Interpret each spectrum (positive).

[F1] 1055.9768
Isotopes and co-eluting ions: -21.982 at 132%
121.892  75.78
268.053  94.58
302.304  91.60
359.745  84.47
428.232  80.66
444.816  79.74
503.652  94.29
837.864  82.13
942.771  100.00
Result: Ion formula probably C68H128NO6+. The selected precursor is its M+1 isotope peak. Eluted at 1318 s. Collision energy 30.

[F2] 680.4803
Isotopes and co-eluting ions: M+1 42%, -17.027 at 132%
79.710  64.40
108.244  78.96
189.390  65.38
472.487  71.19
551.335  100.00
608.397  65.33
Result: Ion formula probably C42H67NO4P+. A better scan would help confirm this. Much of the strong signal is not assigned to this ion. Eluted at 1318 s. Collision energy 30.

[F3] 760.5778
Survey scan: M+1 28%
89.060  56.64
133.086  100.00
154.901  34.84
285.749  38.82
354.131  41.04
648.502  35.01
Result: Ion formula probably C38H82NO13+. Estimated probability 0.57. Eluted at 1318 s. Collision energy 30.
Peaks:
  89.060 = C4H9O2+
  133.086 = C6H13O3+
  648.502 = C35H70NO9+

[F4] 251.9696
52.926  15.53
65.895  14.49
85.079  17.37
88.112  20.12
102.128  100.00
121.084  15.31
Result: No annotation. Eluted at 1318 s. Collision energy 30.

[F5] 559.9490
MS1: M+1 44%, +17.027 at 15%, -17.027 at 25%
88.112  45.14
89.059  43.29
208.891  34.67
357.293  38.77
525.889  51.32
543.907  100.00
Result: Likely inorganic or metal-containing ion. Estimated probability 0.80. Eluted at 1318 s. Collision energy 30.

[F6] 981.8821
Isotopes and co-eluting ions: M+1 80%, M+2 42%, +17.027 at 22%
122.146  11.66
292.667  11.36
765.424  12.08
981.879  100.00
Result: Ion formula C62H118NaO6+; adduct and structure open. Another ion of the same compound would help confirm this. Eluted at 1318 s. Collision energy 30.

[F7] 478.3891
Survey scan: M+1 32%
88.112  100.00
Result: Ion formula C29H52NO4+; adduct and structure open. Class: Steroids and steroid derivatives. A better scan would help confirm this. Estimated probability 0.90. Eluted at 1319 s. Collision energy 30.
Peaks:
  88.112 = C5H14N+

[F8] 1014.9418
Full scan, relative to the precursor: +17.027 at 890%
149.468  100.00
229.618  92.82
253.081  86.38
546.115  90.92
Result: Ion formula probably C65H124NO6+. A better scan would help confirm this. Much of the strong signal is not assigned to this ion. Eluted at 1319 s. Collision energy 30.

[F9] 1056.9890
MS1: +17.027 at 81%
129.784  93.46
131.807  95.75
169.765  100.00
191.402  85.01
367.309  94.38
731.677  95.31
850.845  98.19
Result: Ion formula probably C68H130NO6+. A better scan would help confirm this. Much of the strong signal is not assigned to this ion. Eluted at 1319 s. Collision energy 30.

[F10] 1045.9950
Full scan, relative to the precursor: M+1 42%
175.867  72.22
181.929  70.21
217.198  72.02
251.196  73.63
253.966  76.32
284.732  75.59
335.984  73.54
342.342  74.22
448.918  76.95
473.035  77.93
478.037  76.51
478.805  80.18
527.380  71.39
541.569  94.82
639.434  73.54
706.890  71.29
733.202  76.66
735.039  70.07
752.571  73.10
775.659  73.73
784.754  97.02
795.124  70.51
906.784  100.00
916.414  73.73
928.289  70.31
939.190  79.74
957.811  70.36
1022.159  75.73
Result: Ion formula probably C67H130NO6+. The selected precursor is its M+1 isotope peak. Eluted at 1319 s. Collision energy 30.

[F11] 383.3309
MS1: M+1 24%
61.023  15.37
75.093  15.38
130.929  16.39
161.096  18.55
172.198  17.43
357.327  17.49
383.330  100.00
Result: Ion formula probably C27H43O+. A better scan would help confirm this. Eluted at 1319 s. Collision energy 30.

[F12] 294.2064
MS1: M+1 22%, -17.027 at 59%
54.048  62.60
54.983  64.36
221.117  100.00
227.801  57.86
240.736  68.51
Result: Ion formula probably C17H28NO3+. Much of the strong signal is not assigned to this ion. Eluted at 1319 s. Collision energy 30.

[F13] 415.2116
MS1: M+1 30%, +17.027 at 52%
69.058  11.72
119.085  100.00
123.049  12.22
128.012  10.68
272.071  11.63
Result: Ion formula probably C24H31O6+. A better scan would help confirm this. Estimated probability 0.83. Eluted at 1319 s. Collision energy 30.
Peaks:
  119.085 = C9H11+
Ranked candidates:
  Schizandrin, COc1cc2c(c(OC)c1OC)-c1c(cc(OC)c(OC)c1OC)CC(C)(O)C(C)C2 as [M+H-H2O]+ (27%)
  Dimethyldibenzylidene sorbitol, Cc1ccc(C2OC3COC(c4ccc(C)c(C)c4)OC3C(C(O)CO)O2)cc1C as [M+H]+ (3%)
  none of these (70%)

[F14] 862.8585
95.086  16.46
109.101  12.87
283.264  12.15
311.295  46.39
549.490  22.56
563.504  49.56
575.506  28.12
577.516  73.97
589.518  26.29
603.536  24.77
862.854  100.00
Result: Small ions: 109.101 C8H13+, 95.086 C7H11+. The spectrum may be mixed. Eluted at 1320 s. Collision energy 30.

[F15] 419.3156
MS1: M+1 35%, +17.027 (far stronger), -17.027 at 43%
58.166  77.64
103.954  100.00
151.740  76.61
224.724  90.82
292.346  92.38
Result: Ion formula C26H43O4+; adduct and structure open. A better scan would help confirm this. Much of the strong signal is not assigned to this ion. Eluted at 1320 s. Collision energy 30.

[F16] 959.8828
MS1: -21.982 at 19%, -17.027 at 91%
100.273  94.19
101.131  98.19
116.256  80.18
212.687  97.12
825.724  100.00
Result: Ion formula probably C61H116NO6+. The selected precursor is its M+1 isotope peak. Eluted at 1320 s. Collision energy 30.

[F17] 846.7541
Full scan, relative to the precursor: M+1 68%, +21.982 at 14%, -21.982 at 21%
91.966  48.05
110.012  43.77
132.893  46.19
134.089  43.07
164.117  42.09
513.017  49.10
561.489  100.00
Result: Ion formula probably C53H100NO6+. Much of the strong signal is not assigned to this ion. Eluted at 1320 s. Collision energy 30.

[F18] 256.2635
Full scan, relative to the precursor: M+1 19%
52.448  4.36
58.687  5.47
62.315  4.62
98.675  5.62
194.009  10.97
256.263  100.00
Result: Ion formula probably C16H34NO+. A better scan would help confirm this. Eluted at 1320 s. Collision energy 30.

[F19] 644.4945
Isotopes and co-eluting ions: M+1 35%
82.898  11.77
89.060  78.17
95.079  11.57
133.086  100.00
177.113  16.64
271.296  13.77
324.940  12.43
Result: Ion C32H70NO11+, likely [M+NH4]+ of C32H66O11; structure open. Class: Organooxygen compounds. Estimated probability 0.85. Eluted at 1321 s. Collision energy 30.
Peaks:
  89.060 = C4H9O2+
  133.086 = C6H13O3+
Ranked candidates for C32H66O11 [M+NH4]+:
  CCCCCCCCCCCCOCCOCCOCCOCCOCCOCCOCCOCCOCCOCCO (37%)
  CC(C)CC(C)CC(CC(C)C)OCCOCCOCCOCCOCCOCCOCCOCCOCCOCCO (6%)
  CCCCCCCCCCC(C)OCCOCCOCCOCCOCCOCCOCCOCCOCCOCCO (in silico) (4%)
  none of these (53%)

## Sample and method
Instrument: Thermo Orbitrap ID-X Tribrid
Method: positive mode lipidomics, C18
Run type: pooled QC
Run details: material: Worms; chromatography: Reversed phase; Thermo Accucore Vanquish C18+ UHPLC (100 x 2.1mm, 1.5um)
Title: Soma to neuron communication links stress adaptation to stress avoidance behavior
